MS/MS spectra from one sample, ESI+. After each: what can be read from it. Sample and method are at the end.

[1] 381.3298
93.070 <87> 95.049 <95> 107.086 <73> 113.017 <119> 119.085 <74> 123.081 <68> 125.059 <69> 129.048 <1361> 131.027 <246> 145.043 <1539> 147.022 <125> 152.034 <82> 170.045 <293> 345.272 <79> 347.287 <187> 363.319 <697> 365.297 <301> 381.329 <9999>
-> Neutral losses: H2O to 363.319. Fragments with one fitting formula: 95.049 C6H7O+, 93.070 C7H9+. Formula: undetermined. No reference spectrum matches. Elutes at 6.6 min.

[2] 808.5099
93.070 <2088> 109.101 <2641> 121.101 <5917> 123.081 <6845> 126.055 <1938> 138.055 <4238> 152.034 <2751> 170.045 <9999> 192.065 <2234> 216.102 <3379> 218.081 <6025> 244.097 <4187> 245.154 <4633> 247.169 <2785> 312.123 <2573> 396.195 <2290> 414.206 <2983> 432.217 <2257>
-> Fragments with one fitting formula: 126.055 C6H8NO2+, 123.081 C8H11O+, 121.101 C9H13+, 109.101 C8H13+, 93.070 C7H9+. Formula: undetermined. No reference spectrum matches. Elutes at 6.4 min.

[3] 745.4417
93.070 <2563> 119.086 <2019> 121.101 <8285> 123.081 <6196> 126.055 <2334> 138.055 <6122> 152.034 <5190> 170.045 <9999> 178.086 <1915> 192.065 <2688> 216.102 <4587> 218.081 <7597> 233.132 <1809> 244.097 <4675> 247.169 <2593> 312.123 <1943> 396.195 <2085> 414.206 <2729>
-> Best ion formula, uncertain: C44H61N2O8+. Elutes at 6.5 min.
Assigned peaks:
- m/z 93.070 C7H9+
- m/z 119.086 C9H11+
- m/z 121.101 C9H13+
- m/z 123.081 C8H11O+
- m/z 126.055 C6H8NO2+
- m/z 138.055 C7H8NO2+
- m/z 152.034 C7H6NO3+
- m/z 170.045 C7H8NO4+
- m/z 178.086 C10H12NO2+
- m/z 192.065 C10H10NO3+
- m/z 216.102 C13H14NO2+
- m/z 218.081 C12H12NO3+
- m/z 233.132 C18H17+
- m/z 244.097 C14H14NO3+
- m/z 247.169 C16H23O2+
- m/z 312.123 C18H18NO4+
- m/z 396.195 C27H26NO2+
- m/z 414.206 C27H28NO3+

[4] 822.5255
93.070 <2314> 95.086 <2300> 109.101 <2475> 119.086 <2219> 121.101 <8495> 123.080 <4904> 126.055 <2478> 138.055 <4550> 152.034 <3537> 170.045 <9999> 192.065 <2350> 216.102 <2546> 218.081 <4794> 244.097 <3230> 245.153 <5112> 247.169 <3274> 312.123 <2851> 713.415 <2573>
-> Fragments with one fitting formula: 138.055 C7H8NO2+, 123.080 C8H11O+, 121.101 C9H13+, 119.086 C9H11+, 109.101 C8H13+, 95.086 C7H11+, 93.070 C7H9+. Formula: undetermined. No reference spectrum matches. Elutes at 6.5 min.

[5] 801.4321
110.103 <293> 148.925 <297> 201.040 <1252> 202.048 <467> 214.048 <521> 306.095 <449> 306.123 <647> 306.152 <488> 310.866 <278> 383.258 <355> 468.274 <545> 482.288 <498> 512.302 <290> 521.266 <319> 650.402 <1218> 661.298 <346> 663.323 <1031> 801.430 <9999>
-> [M+Na]+ of C44H62N2O10; probably Factumycin, CC=CC=CC1OC(O)(C(CC)C(=O)NCC=CC=C(C)C(OC)C(C)C(O)C(O)C=CC=CC=CC=C(C)C(=O)c2c(O)ccn(C)c2=O)CC(O)C1(C)C or a near isomer. Class: Organooxygen compounds. This scan alone may not settle the call. Elutes at 6.4 min.
Assigned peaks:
- m/z 201.040 C8H9O6+
- m/z 202.048 C9H9NNaO3+
- m/z 214.048 C10H9NNaO3+
- m/z 306.095 C13H17NNaO6+
- m/z 306.123 C18H19NaO3+•
- m/z 306.152 C11H25NNaO7+
- m/z 383.258 C25H35O3+
- m/z 512.302 C30H42NO6+
- m/z 650.402 C37H57NNaO7+ (loss of C7H5NO3)
- m/z 661.298 C36H46NaO10+ (loss of C8H16N2)
- m/z 663.323 C35H48N2NaO9+ (loss of C9H14O)
- m/z 801.430 C44H62N2NaO10+ precursor
Chance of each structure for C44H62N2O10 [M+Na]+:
- Factumycin, CC=CC=CC1OC(O)(C(CC)C(=O)NCC=CC=C(C)C(OC)C(C)C(O)C(O)C=CC=CC=CC=C(C)C(=O)c2c(O)ccn(C)c2=O)CC(O)C1(C)C 0.21
- something else 0.79

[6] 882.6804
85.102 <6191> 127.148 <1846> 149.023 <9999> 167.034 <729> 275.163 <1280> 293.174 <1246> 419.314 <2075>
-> Fragments with one fitting formula: 127.148 C9H19+, 85.102 C6H13+. Formula: undetermined. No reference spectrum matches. Elutes at 6.4 min.

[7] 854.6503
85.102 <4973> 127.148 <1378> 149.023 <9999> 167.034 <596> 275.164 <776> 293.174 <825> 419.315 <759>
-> Ion C52H88NO8+, likely [2M+NH4]+ of C26H42O4; structure open. Class: Benzene and substituted derivatives. This ion alone may not settle the call. Elutes at 6.5 min.
Assigned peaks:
- m/z 85.102 C6H13+
- m/z 127.148 C9H19+
- m/z 149.023 C8H5O3+
- m/z 167.034 C8H7O4+
- m/z 275.164 C17H23O3+
- m/z 293.174 C17H25O4+
- m/z 419.315 C26H43O4+

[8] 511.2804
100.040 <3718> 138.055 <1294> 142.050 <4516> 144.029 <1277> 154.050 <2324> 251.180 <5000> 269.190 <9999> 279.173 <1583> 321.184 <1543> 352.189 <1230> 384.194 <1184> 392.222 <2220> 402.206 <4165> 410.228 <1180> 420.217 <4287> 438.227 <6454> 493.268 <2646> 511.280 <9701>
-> Ion C29H39N2O6+, likely [M+H]+ of C29H38N2O6; structure open. Elutes at 6.4 min.
Assigned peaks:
- m/z 100.040 C4H6NO2+
- m/z 138.055 C7H8NO2+
- m/z 142.050 C6H8NO3+
- m/z 144.029 C5H6NO4+
- m/z 154.050 C7H8NO3+
- m/z 251.180 C19H23+
- m/z 269.190 C19H25O+
- m/z 279.173 C20H23O+
- m/z 321.184 C22H25O2+ (loss of C7H14N2O4)
- m/z 352.189 C19H28O6+•
- m/z 392.222 C25H30NO3+ (loss of C4H9NO3)
- m/z 402.206 C26H28NO3+ (loss of C3H11NO3)
- m/z 420.217 C26H30NO4+ (loss of C3H9NO2)
- m/z 438.227 C26H32NO5+ (loss of C3H7NO)
- m/z 493.268 C29H37N2O5+ (loss of H2O)
- m/z 511.280 C29H39N2O6+ precursor

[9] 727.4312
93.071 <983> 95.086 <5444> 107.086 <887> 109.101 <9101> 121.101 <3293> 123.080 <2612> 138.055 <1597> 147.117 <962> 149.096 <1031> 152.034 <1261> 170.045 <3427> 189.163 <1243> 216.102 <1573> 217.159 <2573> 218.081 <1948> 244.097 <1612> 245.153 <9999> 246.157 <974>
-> Best ion formula, uncertain: C44H59N2O7+. This ion alone may not settle the call. Elutes at 6.4 min.
Assigned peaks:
- m/z 93.071 C7H9+
- m/z 95.086 C7H11+
- m/z 107.086 C8H11+
- m/z 109.101 C8H13+
- m/z 121.101 C9H13+
- m/z 123.080 C8H11O+
- m/z 138.055 C7H8NO2+
- m/z 147.117 C11H15+
- m/z 149.096 C10H13O+
- m/z 152.034 C7H6NO3+
- m/z 170.045 C7H8NO4+
- m/z 189.163 C14H21+
- m/z 216.102 C13H14NO2+
- m/z 217.159 C15H21O+
- m/z 218.081 C12H12NO3+
- m/z 244.097 C14H14NO3+
- m/z 245.153 C16H21O2+

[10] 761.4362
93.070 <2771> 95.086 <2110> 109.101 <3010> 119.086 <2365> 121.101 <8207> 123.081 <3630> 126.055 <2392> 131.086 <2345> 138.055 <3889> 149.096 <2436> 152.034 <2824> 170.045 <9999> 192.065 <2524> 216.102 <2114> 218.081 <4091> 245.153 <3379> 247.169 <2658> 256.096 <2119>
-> Ion formula C44H61N2O9+; adduct and structure open. Elutes at 6.5 min.
Assigned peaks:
- m/z 93.070 C7H9+
- m/z 95.086 C7H11+
- m/z 109.101 C8H13+
- m/z 119.086 C9H11+
- m/z 121.101 C9H13+
- m/z 123.081 C8H11O+
- m/z 126.055 C6H8NO2+
- m/z 131.086 C10H11+
- m/z 138.055 C7H8NO2+
- m/z 149.096 C10H13O+
- m/z 152.034 C7H6NO3+
- m/z 170.045 C7H8NO4+
- m/z 192.065 C10H10NO3+
- m/z 216.102 C13H14NO2+
- m/z 218.081 C12H12NO3+
- m/z 245.153 C16H21O2+
- m/z 247.169 C16H23O2+
- m/z 256.096 C15H14NO3+
Chance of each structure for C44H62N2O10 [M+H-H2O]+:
- Factumycin, CC=CC=CC1OC(O)(C(CC)C(=O)NCC=CC=C(C)C(OC)C(C)C(O)C(O)C=CC=CC=CC=C(C)C(=O)c2c(O)ccn(C)c2=O)CC(O)C1(C)C 0.30
- something else 0.70

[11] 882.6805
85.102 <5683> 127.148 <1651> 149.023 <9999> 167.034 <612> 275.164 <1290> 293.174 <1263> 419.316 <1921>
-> Fragments with one fitting formula: 127.148 C9H19+, 85.102 C6H13+. Formula: undetermined. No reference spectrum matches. Elutes at 6.5 min.

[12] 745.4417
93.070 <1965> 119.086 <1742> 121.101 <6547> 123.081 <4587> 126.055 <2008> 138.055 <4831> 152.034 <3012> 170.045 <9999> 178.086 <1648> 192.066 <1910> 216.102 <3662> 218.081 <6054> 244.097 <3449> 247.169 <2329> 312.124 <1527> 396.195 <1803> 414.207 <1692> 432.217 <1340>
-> Best ion formula, uncertain: C44H61N2O8+. Elutes at 6.5 min.
Assigned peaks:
- m/z 93.070 C7H9+
- m/z 119.086 C9H11+
- m/z 121.101 C9H13+
- m/z 123.081 C8H11O+
- m/z 126.055 C6H8NO2+
- m/z 138.055 C7H8NO2+
- m/z 152.034 C7H6NO3+
- m/z 170.045 C7H8NO4+
- m/z 178.086 C10H12NO2+
- m/z 192.066 C10H10NO3+
- m/z 216.102 C13H14NO2+
- m/z 218.081 C12H12NO3+
- m/z 244.097 C14H14NO3+
- m/z 247.169 C16H23O2+
- m/z 312.124 C18H18NO4+
- m/z 396.195 C27H26NO2+
- m/z 414.207 C27H28NO3+
- m/z 432.217 C27H30NO4+

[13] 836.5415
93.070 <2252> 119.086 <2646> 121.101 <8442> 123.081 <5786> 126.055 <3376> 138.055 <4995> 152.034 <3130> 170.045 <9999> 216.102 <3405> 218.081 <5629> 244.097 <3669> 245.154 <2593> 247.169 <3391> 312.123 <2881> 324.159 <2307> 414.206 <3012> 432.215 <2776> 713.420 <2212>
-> Fragments with one fitting formula: 138.055 C7H8NO2+, 126.055 C6H8NO2+, 123.081 C8H11O+, 121.101 C9H13+, 119.086 C9H11+, 93.070 C7H9+. Formula: undetermined. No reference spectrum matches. Elutes at 6.5 min.

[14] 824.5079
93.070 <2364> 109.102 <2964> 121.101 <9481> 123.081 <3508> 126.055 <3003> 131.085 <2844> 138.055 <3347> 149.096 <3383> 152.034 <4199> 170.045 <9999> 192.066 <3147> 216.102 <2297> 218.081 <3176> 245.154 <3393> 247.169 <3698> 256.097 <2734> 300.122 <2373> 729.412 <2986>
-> Fragments with one fitting formula: 138.055 C7H8NO2+, 131.085 C10H11+, 126.055 C6H8NO2+, 123.081 C8H11O+, 121.101 C9H13+, 109.102 C8H13+, 93.070 C7H9+. Formula: undetermined. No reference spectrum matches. Elutes at 6.5 min.

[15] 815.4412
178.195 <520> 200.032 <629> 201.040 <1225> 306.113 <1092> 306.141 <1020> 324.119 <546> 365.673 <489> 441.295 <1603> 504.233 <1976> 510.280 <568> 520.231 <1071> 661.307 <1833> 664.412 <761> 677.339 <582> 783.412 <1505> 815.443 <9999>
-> Ion C45H64N2NaO10+, likely [M+Na]+ of C45H64N2O10; structure open. This scan alone may not settle the call. Elutes at 6.4 min.
Assigned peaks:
- m/z 200.032 C9H7NNaO3+
- m/z 201.040 C8H9O6+
- m/z 306.113 C19H16NO3+
- m/z 324.119 C17H19NNaO4+
- m/z 510.280 C25H43NaO9+•
- m/z 661.307 C35H46N2NaO9+ (loss of C10H18O)
- m/z 677.339 C36H50N2NaO9+ (loss of C9H14O)
- m/z 815.443 C45H64N2NaO10+ precursor
Chance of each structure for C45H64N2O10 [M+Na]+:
- Factumycin, CC=CC=CC1OC(OC)(C(CC)C(=O)NCC=CC=C(C)C(OC)C(C)C(O)C(O)C=CC=CC=CC=C(C)C(=O)c2c(O)ccn(C)c2=O)CC(O)C1(C)C 0.29
- something else 0.71

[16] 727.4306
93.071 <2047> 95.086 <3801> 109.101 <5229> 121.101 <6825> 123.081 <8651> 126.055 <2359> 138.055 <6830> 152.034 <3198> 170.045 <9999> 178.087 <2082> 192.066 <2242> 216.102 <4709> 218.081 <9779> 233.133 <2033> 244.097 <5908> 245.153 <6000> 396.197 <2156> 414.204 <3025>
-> Best ion formula, uncertain: C44H59N2O7+. This ion alone may not settle the call. Elutes at 6.5 min.
Assigned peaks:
- m/z 93.071 C7H9+
- m/z 95.086 C7H11+
- m/z 109.101 C8H13+
- m/z 121.101 C9H13+
- m/z 123.081 C8H11O+
- m/z 126.055 C6H8NO2+
- m/z 138.055 C7H8NO2+
- m/z 152.034 C7H6NO3+
- m/z 170.045 C7H8NO4+
- m/z 178.087 C10H12NO2+
- m/z 192.066 C10H10NO3+
- m/z 216.102 C13H14NO2+
- m/z 218.081 C12H12NO3+
- m/z 233.133 C18H17+
- m/z 244.097 C14H14NO3+
- m/z 245.153 C16H21O2+
- m/z 396.197 C27H26NO2+
- m/z 414.204 C24H30O6+•

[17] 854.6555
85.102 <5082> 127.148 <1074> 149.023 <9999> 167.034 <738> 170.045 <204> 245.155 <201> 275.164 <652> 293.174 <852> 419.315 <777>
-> [2M+NH4]+ of C26H42O4; a weak lead is Diisononyl phthalate, CC(C)CCCCCCOC(=O)c1ccccc1C(=O)OCCCCCCC(C)C or something close to it. This ion alone may not settle the call. Elutes at 6.4 min.
Assigned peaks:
- m/z 85.102 C6H13+
- m/z 127.148 C9H19+
- m/z 149.023 C8H5O3+
- m/z 167.034 C8H7O4+
- m/z 275.164 C17H23O3+
- m/z 293.174 C17H25O4+
- m/z 419.315 C26H43O4+

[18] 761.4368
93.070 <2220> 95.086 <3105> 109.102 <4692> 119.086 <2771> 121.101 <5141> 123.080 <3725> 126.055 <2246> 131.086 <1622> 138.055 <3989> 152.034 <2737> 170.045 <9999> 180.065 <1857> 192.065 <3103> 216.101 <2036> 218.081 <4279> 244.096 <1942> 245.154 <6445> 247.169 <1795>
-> Ion formula C44H61N2O9+; adduct and structure open. Elutes at 6.4 min.
Assigned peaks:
- m/z 93.070 C7H9+
- m/z 95.086 C7H11+
- m/z 109.102 C8H13+
- m/z 119.086 C9H11+
- m/z 121.101 C9H13+
- m/z 123.080 C8H11O+
- m/z 126.055 C6H8NO2+
- m/z 131.086 C10H11+
- m/z 138.055 C7H8NO2+
- m/z 152.034 C7H6NO3+
- m/z 170.045 C7H8NO4+
- m/z 180.065 C9H10NO3+
- m/z 192.065 C10H10NO3+
- m/z 216.101 C13H14NO2+
- m/z 218.081 C12H12NO3+
- m/z 244.096 C14H14NO3+
- m/z 245.154 C16H21O2+
- m/z 247.169 C16H23O2+
Chance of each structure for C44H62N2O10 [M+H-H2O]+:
- Factumycin, CC=CC=CC1OC(O)(C(CC)C(=O)NCC=CC=C(C)C(OC)C(C)C(O)C(O)C=CC=CC=CC=C(C)C(=O)c2c(O)ccn(C)c2=O)CC(O)C1(C)C 0.30
- something else 0.70

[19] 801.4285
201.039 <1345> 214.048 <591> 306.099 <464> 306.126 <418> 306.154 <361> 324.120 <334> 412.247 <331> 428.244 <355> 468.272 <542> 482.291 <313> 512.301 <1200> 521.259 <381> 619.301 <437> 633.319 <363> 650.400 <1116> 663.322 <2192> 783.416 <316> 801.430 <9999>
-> Ion formula C44H62N2NaO10+; adduct and structure open. Class: Organooxygen compounds. Elutes at 6.3 min.
Assigned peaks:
- m/z 201.039 C8H9O6+
- m/z 214.048 C10H9NNaO3+
- m/z 306.099 C15H16NO6+
- m/z 306.126 C21H17NNa+
- m/z 306.154 C13H24NO7+
- m/z 324.120 C17H19NNaO4+
- m/z 428.244 C25H34NO5+
- m/z 468.272 C26H39NNaO5+
- m/z 482.291 C29H40NO5+
- m/z 521.259 C25H40NNaO9+•
- m/z 783.416 C44H60N2NaO9+ (loss of H2O)
- m/z 801.430 C44H62N2NaO10+ precursor

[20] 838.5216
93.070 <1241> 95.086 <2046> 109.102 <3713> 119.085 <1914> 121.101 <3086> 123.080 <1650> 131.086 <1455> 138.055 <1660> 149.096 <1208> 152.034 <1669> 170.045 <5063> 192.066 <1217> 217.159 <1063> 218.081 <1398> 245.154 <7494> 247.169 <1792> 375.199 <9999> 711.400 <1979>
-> Fragments with one fitting formula: 149.096 C10H13O+, 131.086 C10H11+, 121.101 C9H13+, 119.085 C9H11+, 109.102 C8H13+, 95.086 C7H11+, 93.070 C7H9+. Formula: undetermined. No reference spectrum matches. Elutes at 6.4 min.

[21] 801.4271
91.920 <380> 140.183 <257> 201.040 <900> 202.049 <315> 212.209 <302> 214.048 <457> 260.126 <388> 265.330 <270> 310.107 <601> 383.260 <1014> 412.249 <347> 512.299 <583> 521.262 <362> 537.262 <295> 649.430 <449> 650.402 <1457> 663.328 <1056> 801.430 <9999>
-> [M+Na]+ of C44H62N2O10; probably Factumycin, CC=CC=CC1OC(O)(C(CC)C(=O)NCC=CC=C(C)C(OC)C(C)C(O)C(O)C=CC=CC=CC=C(C)C(=O)c2c(O)ccn(C)c2=O)CC(O)C1(C)C or a near isomer. Class: Organooxygen compounds. This scan alone may not settle the call. Elutes at 6.4 min.
Assigned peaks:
- m/z 201.040 C8H9O6+
- m/z 202.049 C9H9NNaO3+
- m/z 214.048 C10H9NNaO3+
- m/z 260.126 C13H19NNaO3+
- m/z 310.107 C18H16NO4+
- m/z 383.260 C25H35O3+
- m/z 412.249 C25H34NO4+
- m/z 521.262 C28H38N2NaO6+
- m/z 650.402 C37H57NNaO7+ (loss of C7H5NO3)
- m/z 801.430 C44H62N2NaO10+ precursor
Chance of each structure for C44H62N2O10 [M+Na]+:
- Factumycin, CC=CC=CC1OC(O)(C(CC)C(=O)NCC=CC=C(C)C(OC)C(C)C(O)C(O)C=CC=CC=CC=C(C)C(=O)c2c(O)ccn(C)c2=O)CC(O)C1(C)C 0.21
- something else 0.79

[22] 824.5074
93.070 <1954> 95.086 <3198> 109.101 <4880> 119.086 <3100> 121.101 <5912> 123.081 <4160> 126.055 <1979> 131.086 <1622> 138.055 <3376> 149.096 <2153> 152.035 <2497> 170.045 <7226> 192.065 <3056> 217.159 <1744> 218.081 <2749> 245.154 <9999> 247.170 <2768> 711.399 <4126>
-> Fragments with one fitting formula: 131.086 C10H11+, 126.055 C6H8NO2+, 123.081 C8H11O+, 121.101 C9H13+, 119.086 C9H11+, 109.101 C8H13+, 95.086 C7H11+, 93.070 C7H9+. Formula: undetermined. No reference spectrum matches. Elutes at 6.4 min.

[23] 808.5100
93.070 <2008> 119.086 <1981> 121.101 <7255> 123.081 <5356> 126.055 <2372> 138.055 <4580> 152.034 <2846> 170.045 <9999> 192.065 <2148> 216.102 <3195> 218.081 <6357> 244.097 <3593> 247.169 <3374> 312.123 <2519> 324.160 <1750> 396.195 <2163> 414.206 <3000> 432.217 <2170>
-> Fragments with one fitting formula: 126.055 C6H8NO2+, 123.081 C8H11O+, 121.101 C9H13+, 119.086 C9H11+, 93.070 C7H9+. Formula: undetermined. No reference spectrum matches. Elutes at 6.5 min.

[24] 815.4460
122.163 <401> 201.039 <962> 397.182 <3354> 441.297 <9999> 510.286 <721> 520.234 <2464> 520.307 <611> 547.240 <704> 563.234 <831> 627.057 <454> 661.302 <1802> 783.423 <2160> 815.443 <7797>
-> Ion C45H64N2NaO10+, likely [M+Na]+ of C45H64N2O10; structure open. This scan alone may not settle the call. Elutes at 6.4 min.
Assigned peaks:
- m/z 201.039 C8H9O6+
- m/z 510.286 C30H40NO6+
- m/z 520.234 C30H34NO7+
- m/z 520.307 C32H42NO5+
- m/z 547.240 C29H36N2NaO7+
- m/z 783.423 C44H60N2NaO9+ (loss of CH4O)
- m/z 815.443 C45H64N2NaO10+ precursor
Chance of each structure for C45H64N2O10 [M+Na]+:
- Factumycin, CC=CC=CC1OC(OC)(C(CC)C(=O)NCC=CC=C(C)C(OC)C(C)C(O)C(O)C=CC=CC=CC=C(C)C(=O)c2c(O)ccn(C)c2=O)CC(O)C1(C)C 0.29
- something else 0.71

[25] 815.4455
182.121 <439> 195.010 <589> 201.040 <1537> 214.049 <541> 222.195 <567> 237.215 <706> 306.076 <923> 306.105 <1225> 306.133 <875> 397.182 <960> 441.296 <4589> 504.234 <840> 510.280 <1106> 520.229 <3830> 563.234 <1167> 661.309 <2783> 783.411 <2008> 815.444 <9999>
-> [M+Na]+ of C45H64N2O10; a weak lead is Factumycin, CC=CC=CC1OC(OC)(C(CC)C(=O)NCC=CC=C(C)C(OC)C(C)C(O)C(O)C=CC=CC=CC=C(C)C(=O)c2c(O)ccn(C)c2=O)CC(O)C1(C)C or something close to it. Class: Organooxygen compounds. This scan alone may not settle the call. Elutes at 6.5 min.
Assigned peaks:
- m/z 201.040 C8H9O6+
- m/z 214.049 C12H8NO3+
- m/z 306.076 C18H12NO4+
- m/z 504.234 C28H35NNaO6+
- m/z 520.229 C28H35NNaO7+
- m/z 563.234 C29H36N2NaO8+
- m/z 815.444 C45H64N2NaO10+ precursor
Chance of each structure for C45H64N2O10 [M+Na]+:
- Factumycin, CC=CC=CC1OC(OC)(C(CC)C(=O)NCC=CC=C(C)C(OC)C(C)C(O)C(O)C=CC=CC=CC=C(C)C(=O)c2c(O)ccn(C)c2=O)CC(O)C1(C)C 0.33
- something else 0.67

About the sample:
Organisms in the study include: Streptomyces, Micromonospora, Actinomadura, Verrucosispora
Instrument: Q Exactive
Study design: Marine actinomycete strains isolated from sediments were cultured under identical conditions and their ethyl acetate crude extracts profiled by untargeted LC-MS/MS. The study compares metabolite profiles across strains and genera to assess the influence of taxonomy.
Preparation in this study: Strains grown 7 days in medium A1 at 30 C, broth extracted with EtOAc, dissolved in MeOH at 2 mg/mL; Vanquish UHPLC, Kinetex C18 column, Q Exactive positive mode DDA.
Sample metadata: time: 7 days; method: Q Exactive, C18, positive mode; material: bacterial culture crude extract; medium: medium A1; extract: ethyl acetate; strain: PTE-080
Data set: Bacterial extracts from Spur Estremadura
